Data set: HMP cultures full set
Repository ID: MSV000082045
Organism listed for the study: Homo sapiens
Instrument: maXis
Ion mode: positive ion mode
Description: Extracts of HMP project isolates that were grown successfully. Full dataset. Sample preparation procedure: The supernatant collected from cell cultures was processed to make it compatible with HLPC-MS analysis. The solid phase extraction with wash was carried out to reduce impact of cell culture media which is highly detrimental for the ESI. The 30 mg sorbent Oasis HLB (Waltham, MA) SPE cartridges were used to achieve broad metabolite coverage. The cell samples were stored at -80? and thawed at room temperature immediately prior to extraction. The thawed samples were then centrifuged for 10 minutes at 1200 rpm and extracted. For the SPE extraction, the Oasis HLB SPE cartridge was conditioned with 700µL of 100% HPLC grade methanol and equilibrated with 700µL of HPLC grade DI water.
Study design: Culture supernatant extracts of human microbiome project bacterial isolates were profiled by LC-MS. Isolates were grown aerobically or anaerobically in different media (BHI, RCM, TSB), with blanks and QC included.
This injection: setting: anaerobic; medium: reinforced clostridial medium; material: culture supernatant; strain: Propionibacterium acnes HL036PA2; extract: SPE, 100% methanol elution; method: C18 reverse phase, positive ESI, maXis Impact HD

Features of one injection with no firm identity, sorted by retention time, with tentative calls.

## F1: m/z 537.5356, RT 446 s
data = [(281.297, 30), (282.278, 100, "C18H36NO+"), (283.285, 17), (299.307, 64, "C18H39N2O+"), (324.831, 3), (537.536, 55, "C34H69N2O2+ (precursor)")]
Annotation: Tentatively N-[2-(hexadecanoylamino)ethyl]hexadecanamide, CCCCCCCCCCCCCCCC(=O)NCCNC(=O)CCCCCCCCCCCCCCC or a related isomer (C34H68N2O2, [M+H]+). Class: Fatty Acyls.
Candidates for C34H68N2O2 [M+H]+, with the chance of each: N-[2-(hexadecanoylamino)ethyl]hexadecanamide, CCCCCCCCCCCCCCCC(=O)NCCNC(=O)CCCCCCCCCCCCCCC, p=0.65; none of these, p=0.35

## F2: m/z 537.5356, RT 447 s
data = [(80.945, 3), (281.296, 29, "C18H37N2+"), (282.279, 100, "C18H36NO+"), (283.283, 24), (299.303, 33, "C18H39N2O+"), (537.536, 33, "C34H69N2O2+ (precursor)")]
Annotation: Tentatively N-[2-(hexadecanoylamino)ethyl]hexadecanamide, CCCCCCCCCCCCCCCC(=O)NCCNC(=O)CCCCCCCCCCCCCCC or a related isomer (C34H68N2O2, [M+H]+). Class: Fatty Acyls. This scan alone may not settle the call.
Candidates for C34H68N2O2 [M+H]+, with the chance of each: N-[2-(hexadecanoylamino)ethyl]hexadecanamide, CCCCCCCCCCCCCCCC(=O)NCCNC(=O)CCCCCCCCCCCCCCC, p=0.63; none of these, p=0.37

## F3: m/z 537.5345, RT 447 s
data = [(281.294, 47, "C18H37N2+"), (282.279, 100, "C18H36NO+"), (283.282, 16), (284.290, 8), (299.305, 82, "C18H39N2O+"), (300.305, 16), (537.536, 57, "C34H69N2O2+ (precursor)")]
Annotation: Tentatively N-[2-(hexadecanoylamino)ethyl]hexadecanamide, CCCCCCCCCCCCCCCC(=O)NCCNC(=O)CCCCCCCCCCCCCCC or a related isomer (C34H68N2O2, [M+H]+). Class: Fatty Acyls.
Candidates for C34H68N2O2 [M+H]+, with the chance of each: N-[2-(hexadecanoylamino)ethyl]hexadecanamide, CCCCCCCCCCCCCCCC(=O)NCCNC(=O)CCCCCCCCCCCCCCC, p=0.66; none of these, p=0.34

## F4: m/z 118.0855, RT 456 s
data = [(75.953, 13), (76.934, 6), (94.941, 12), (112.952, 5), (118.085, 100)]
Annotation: Best ion formula, uncertain: C5H12NO2+.

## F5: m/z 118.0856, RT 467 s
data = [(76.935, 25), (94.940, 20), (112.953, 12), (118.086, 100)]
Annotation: Best ion formula, uncertain: C5H12NO2+. This scan alone may not settle the call.

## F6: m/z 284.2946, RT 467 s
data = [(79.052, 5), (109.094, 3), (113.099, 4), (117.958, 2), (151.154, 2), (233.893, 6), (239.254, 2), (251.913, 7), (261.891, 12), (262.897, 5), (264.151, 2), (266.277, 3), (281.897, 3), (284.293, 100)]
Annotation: Composition C18H38NO+; not identified further.

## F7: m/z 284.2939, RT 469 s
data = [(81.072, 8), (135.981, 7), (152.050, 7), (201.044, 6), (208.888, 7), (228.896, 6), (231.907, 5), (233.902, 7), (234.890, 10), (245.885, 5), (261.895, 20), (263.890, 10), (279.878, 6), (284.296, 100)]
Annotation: Best ion formula, uncertain: C18H38NO+.

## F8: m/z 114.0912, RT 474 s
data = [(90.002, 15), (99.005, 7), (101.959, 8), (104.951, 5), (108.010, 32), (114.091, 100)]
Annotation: Composition C6H12NO+; not identified further.

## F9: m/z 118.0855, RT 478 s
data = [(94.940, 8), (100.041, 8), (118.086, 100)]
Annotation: Best ion formula, uncertain: C5H12NO2+. This scan alone may not settle the call.

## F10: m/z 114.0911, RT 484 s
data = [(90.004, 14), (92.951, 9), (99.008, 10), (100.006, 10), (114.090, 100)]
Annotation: Best ion formula, uncertain: C6H12NO+. This scan alone may not settle the call.

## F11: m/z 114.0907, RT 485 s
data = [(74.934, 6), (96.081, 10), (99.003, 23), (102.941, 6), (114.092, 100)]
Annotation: Ion C6H12NO+, likely [M+H]+ of C6H11NO; structure open.

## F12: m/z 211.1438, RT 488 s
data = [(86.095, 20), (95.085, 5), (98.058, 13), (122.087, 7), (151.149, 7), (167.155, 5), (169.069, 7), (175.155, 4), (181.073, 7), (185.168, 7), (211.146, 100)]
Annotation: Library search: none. No formula scored well. Fragments with one fitting formula: 95.085 C7H11+, 86.095 C5H12N+. Possible markers: 86.095 (leucine or isoleucine immonium).

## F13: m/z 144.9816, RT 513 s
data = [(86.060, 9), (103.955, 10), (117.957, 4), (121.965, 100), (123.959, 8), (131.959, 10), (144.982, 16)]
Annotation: Reads as inorganic or metal-containing ion.

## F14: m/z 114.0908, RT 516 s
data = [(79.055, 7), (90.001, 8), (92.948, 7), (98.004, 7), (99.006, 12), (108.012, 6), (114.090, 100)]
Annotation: Best ion formula, uncertain: C6H12NO+. This scan alone may not settle the call.

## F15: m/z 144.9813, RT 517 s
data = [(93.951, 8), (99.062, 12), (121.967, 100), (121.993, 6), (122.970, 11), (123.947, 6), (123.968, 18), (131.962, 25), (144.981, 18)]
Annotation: Reads as inorganic or metal-containing ion.

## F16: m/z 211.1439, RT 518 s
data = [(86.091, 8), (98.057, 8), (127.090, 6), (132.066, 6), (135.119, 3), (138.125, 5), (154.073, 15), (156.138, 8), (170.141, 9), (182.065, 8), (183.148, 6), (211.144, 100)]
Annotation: Tentatively Cyclo(proline-leucine), CC(C)CC1NC(=O)C2CCCN2C1=O or a related isomer (C11H18N2O2, [M+H]+).

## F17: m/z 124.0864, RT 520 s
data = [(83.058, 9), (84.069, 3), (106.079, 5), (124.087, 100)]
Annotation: Composition C6H10N3+; not identified further. This scan alone may not settle the call.

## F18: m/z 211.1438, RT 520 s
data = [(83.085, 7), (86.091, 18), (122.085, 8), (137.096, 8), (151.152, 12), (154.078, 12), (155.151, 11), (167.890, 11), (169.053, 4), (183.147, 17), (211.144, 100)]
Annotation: Ion C11H19N2O2+, likely [M+H]+ of C11H18N2O2; structure open.

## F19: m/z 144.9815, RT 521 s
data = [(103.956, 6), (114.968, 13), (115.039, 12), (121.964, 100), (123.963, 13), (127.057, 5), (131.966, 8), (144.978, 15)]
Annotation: Reads as inorganic or metal-containing ion.

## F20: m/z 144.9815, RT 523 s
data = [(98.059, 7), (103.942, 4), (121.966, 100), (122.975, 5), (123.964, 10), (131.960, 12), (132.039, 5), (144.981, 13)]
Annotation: Reads as inorganic or metal-containing ion.

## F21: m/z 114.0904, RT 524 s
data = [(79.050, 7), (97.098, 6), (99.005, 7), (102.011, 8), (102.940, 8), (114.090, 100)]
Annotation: Composition C6H12NO+; not identified further. This scan alone may not settle the call.

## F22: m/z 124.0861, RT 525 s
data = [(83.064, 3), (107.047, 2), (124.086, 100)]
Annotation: Best ion formula, uncertain: C6H10N3+. This scan alone may not settle the call.

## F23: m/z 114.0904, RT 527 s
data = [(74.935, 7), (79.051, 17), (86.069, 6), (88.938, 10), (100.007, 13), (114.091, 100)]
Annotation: Best ion formula, uncertain: C6H12NO+. This scan alone may not settle the call.

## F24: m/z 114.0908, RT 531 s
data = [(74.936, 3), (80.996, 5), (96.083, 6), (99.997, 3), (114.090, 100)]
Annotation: Best ion formula, uncertain: C6H12NO+.

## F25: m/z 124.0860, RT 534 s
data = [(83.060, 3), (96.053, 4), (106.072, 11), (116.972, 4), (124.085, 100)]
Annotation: Composition C6H10N3+; not identified further. This scan alone may not settle the call.

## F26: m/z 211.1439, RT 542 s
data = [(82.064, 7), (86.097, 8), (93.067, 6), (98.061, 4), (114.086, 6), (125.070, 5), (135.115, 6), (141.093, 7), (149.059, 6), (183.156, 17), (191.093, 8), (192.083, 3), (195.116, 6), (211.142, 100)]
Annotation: Ion C11H19N2O2+, likely [M+H]+ of C11H18N2O2; structure open.

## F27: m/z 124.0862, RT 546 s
data = [(83.061, 10, "C4H7N2+ loss of C2H3N"), (105.067, 4), (106.072, 5), (124.088, 100, "C6H10N3+ (precursor)")]
Annotation: Best ion formula, uncertain: C6H10N3+.

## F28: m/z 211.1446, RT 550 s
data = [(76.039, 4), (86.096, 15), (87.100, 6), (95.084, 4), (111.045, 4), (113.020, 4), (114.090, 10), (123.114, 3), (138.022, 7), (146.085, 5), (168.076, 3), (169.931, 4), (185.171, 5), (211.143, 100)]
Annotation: Ion C11H19N2O2+, likely [M+H]+ of C11H18N2O2; structure open.

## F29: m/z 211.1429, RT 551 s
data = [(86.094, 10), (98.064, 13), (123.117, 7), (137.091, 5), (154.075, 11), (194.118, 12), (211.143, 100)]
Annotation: Best ion formula, uncertain: C11H19N2O2+.
